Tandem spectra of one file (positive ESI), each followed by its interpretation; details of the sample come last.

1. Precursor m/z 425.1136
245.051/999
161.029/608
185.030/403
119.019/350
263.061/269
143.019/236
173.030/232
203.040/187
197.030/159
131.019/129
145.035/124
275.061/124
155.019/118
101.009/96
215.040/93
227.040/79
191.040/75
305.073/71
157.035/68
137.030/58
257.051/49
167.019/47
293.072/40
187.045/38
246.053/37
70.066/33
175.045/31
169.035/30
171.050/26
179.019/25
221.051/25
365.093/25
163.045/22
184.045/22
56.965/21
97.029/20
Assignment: Precursor loses C6H10O5 to 263.061, C6H12O6 to 245.051. Energy setting: 27.5.

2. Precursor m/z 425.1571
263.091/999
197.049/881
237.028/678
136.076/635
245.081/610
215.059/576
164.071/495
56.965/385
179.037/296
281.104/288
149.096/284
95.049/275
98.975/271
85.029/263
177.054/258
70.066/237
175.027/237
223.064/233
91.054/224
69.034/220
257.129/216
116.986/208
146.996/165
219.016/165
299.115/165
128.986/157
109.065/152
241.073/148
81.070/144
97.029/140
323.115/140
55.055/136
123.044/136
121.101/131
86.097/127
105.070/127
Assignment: Small ions: 136.076 C8H10NO+, 123.044 C7H7O2+, 109.065 C7H9O+, 105.070 C8H9+, 97.029 C5H5O2+, 95.049 C6H7O+, 91.054 C7H7+, 86.097 C5H12N+, 85.029 C4H5O2+, 81.070 C6H9+, 70.066 C4H8N+, 69.034 C4H5O+. Energy setting: 27.5.

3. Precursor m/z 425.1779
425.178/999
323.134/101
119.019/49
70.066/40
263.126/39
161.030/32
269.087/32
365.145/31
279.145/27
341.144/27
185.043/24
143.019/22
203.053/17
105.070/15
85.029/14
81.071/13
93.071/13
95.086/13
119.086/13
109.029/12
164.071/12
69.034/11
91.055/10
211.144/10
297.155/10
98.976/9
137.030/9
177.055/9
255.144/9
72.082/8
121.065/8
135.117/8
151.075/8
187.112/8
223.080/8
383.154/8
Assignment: Precursor loses C6H10O5 to 263.126. Small ions: 135.117 C10H15+, 121.065 C8H9O+, 119.086 C9H11+, 109.029 C6H5O2+, 105.070 C8H9+, 95.086 C7H11+. Energy setting: 27.5.

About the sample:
Source given for the study: Morus alba
Acquired on: Q Exactive
Study: Reference metabolome of Morus alba, several tissues, redundant spectra removed
